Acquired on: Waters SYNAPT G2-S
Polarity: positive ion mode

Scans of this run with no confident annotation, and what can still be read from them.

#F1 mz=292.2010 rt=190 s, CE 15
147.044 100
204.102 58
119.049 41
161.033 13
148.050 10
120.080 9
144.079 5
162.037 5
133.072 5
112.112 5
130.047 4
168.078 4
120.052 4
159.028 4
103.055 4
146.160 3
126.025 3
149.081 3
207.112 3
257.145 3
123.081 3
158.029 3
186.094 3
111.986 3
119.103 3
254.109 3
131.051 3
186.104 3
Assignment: Ion formula probably C16H26N3O2+. This scan alone may not settle the call.
Peaks:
204.102 C12H14NO2+ (C4H12N2 lost)
147.044 C9H7O2+
119.049 C8H7O+
112.112 C7H14N+
Candidates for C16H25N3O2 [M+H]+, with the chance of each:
p-Coumaroyl spermidine, NCCCNCCCCNC(=O)C=Cc1ccc(O)cc1 0.10
NCCCCNCCCNC(=O)C=Cc1ccc(O)cc1 (in silico) 0.03
none of these 0.87

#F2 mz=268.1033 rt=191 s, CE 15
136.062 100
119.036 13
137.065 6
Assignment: Tentatively Adenosine, Nc1ncnc2c1ncn2C1OC(CO)C(O)C1O or a related isomer (C10H13N5O4, [M+H]+).
Peaks:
136.062 C5H6N5+
119.036 C5H3N4+
Candidates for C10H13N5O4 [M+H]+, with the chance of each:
Adenosine, Nc1ncnc2c1ncn2C1OC(CO)C(O)C1O 0.38
none of these 0.62

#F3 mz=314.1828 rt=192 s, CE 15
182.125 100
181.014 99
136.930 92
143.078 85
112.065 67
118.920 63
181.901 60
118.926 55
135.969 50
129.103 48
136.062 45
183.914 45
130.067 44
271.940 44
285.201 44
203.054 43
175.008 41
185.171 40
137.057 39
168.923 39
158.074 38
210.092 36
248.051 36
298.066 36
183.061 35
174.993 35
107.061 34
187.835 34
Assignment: Ion formula probably C16H25N3NaO2+. This ion alone may not settle the call. Much of the strong signal is not assigned to this ion.

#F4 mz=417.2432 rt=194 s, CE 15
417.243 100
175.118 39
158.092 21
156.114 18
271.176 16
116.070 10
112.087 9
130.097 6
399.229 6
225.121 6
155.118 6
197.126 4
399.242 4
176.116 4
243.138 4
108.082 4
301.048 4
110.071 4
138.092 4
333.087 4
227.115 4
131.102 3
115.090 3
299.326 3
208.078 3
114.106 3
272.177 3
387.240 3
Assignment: By mass alone: 158.092 C6H12N3O2+, 155.118 C8H15N2O+, 116.070 C5H10NO2+, 112.087 C5H10N3+, 110.071 C5H8N3+. No formula scored well. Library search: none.

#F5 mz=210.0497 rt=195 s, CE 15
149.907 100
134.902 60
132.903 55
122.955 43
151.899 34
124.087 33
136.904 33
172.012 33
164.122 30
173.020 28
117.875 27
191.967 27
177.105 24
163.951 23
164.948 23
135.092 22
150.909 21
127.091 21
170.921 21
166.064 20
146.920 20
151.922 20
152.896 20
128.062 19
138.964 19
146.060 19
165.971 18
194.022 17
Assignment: No formula scored well. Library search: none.

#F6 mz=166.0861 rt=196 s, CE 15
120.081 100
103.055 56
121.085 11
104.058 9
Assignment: Likely Phenylalanine, NC(Cc1ccccc1)C(=O)O or a close isomer (C9H11NO2, [M+H]+). Likely class: Carboxylic acids and derivatives.
Peaks:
120.081 C8H10N+ (CH2O2 lost)
103.055 C8H7+ (CH5NO2 lost)
Candidates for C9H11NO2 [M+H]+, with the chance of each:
Phenylalanine, NC(Cc1ccccc1)C(=O)O 0.46
none of these 0.54

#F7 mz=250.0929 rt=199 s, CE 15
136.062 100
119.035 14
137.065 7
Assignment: Ion formula probably C10H12N5O3+. This ion alone may not settle the call.
Peaks:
136.062 C5H6N5+
119.035 C5H3N4+

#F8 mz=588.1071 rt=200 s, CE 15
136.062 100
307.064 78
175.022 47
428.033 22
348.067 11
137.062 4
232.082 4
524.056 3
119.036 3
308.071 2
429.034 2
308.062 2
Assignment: C17H28N5O14P2+; most likely C17H27N5O14P2 as [M+H]+. No structure assigned. Likely class: Purine nucleotides.
Peaks:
175.022 C4H5N3O5+•
136.062 C5H6N5+
Candidates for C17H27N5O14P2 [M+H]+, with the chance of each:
CCOC1OC(COP(=O)(O)OP(=O)(O)OCC2OC(n3cnc4c(N)ncnc43)C(O)C2O)C(O)C1O 0.47
none of these 0.53

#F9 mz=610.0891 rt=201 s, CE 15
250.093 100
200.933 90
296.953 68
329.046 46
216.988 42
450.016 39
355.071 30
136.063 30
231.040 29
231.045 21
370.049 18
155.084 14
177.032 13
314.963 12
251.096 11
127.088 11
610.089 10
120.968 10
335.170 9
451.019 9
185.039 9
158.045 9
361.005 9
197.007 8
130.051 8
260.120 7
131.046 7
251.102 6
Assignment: Tentatively CCOC1OC(COP(=O)(O)OP(=O)(O)OCC2OC(n3cnc4c(N)ncnc43)C(O)C2O)C(O)C1O or a related isomer (C17H27N5O14P2, [M+Na]+).
Peaks:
610.089 C17H27N5NaO14P2+ (precursor)
216.988 C5H7NaO6P+
136.063 C5H6N5+
127.088 C6H11N2O+
120.968 C2H2O4P+
Candidates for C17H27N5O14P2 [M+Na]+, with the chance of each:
CCOC1OC(COP(=O)(O)OP(=O)(O)OCC2OC(n3cnc4c(N)ncnc43)C(O)C2O)C(O)C1O 0.54
Nc1ncnc2c1ncn2C1OC(COP(=O)(O)OP(=O)(O)OC2CC(CO)C(O)C(O)C2O)C(O)C1O 0.09
none of these 0.37

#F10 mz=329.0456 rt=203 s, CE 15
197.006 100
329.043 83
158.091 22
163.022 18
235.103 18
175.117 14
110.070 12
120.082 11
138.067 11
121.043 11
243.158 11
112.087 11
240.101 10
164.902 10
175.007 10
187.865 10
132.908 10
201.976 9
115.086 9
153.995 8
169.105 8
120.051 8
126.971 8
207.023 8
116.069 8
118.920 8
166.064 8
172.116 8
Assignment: Losses from the precursor: C5H8O4 to 197.006. By mass alone: 115.086 C5H11N2O+. No formula scored well. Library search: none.

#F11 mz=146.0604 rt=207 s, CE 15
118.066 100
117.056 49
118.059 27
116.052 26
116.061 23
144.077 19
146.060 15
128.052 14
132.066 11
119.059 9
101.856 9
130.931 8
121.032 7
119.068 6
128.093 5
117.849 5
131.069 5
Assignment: Losses from the precursor: CO to 118.066. No formula scored well. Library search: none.

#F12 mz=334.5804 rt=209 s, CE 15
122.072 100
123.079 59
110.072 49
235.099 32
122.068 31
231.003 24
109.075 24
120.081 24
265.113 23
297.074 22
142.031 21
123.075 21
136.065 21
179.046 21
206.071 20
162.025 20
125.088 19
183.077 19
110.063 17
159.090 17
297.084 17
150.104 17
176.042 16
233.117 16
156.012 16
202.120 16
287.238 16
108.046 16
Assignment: By mass alone: 120.081 C8H10N+. No formula scored well. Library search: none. The spectrum may be mixed.

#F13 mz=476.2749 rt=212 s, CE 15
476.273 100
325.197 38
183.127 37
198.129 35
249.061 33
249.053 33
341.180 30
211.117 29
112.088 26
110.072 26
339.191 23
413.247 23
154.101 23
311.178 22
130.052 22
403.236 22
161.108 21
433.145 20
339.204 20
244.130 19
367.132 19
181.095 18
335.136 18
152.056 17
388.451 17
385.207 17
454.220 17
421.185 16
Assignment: Likely multiply charged ion. This ion alone may not settle the call.

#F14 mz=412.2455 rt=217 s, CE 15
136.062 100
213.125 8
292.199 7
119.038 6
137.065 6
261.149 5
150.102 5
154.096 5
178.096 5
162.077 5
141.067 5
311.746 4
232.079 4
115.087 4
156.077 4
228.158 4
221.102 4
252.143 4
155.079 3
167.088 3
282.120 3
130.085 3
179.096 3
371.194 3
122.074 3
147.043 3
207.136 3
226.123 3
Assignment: Likely multiply charged ion. This ion alone may not settle the call. The spectrum may be mixed.

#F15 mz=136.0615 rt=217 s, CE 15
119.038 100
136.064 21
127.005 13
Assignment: Composition C5H6N5+; not identified further. This scan alone may not settle the call.

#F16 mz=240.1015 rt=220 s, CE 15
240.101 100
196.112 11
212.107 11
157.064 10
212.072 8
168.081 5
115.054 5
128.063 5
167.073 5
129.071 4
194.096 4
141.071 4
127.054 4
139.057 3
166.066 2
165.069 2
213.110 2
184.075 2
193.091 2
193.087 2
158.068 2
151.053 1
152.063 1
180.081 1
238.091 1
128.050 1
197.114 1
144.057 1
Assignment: Likely calcium adduct ion: CaC9H18N3O2+.

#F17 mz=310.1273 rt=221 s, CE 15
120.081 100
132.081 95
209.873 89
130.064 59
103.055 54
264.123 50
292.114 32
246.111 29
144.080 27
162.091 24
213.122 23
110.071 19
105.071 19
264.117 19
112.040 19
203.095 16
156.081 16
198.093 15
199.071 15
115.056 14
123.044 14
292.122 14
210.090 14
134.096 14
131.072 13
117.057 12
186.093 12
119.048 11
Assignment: Ion formula probably C15H20NO6+.
Peaks:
264.123 C14H18NO4+ (CH2O2 lost)
210.090 C11H14O4+•
203.095 C12H13NO2+•
198.093 C13H12NO+
186.093 C12H12NO+
162.091 C10H12NO+
156.081 C11H10N+
144.080 C10H10N+
134.096 C9H12N+
132.081 C9H10N+
131.072 C9H9N+•
123.044 C7H7O2+
120.081 C8H10N+
117.057 C8H7N+•
112.040 C5H6NO2+
105.071 C8H9+
103.055 C8H7+

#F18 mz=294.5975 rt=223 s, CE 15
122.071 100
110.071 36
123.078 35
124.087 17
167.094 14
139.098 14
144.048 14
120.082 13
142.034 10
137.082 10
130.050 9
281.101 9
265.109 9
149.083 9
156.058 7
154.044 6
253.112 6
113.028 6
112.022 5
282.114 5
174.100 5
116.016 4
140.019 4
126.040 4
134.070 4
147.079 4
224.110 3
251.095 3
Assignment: No formula scored well. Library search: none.

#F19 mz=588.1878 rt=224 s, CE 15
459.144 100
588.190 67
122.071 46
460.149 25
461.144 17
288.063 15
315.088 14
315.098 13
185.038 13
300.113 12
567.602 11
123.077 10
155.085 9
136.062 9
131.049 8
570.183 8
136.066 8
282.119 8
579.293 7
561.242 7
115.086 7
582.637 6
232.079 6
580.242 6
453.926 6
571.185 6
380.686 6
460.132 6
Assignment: C22H34N7O8S2+; most likely C22H33N7O8S2 as [M+H]+. No structure assigned. This scan alone may not settle the call.
Peaks:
588.190 C22H34N7O8S2+ (precursor)
570.183 C22H32N7O7S2+ (H2O lost)
460.132 C17H26N5O6S2+
459.144 C20H23N6O5S+
185.038 C7H9N2O2S+
136.062 C5H6N5+
131.049 C9H7O+
122.071 C6H8N3+
115.086 C5H11N2O+
Candidates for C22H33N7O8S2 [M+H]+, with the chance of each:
CC(=C(CCO)SSCC(NC(=O)CCC(N)C(=O)O)C(=O)NCC(=O)O)N(C=O)Cc1cnc(C)nc1N (in silico) 0.12
none of these 0.88
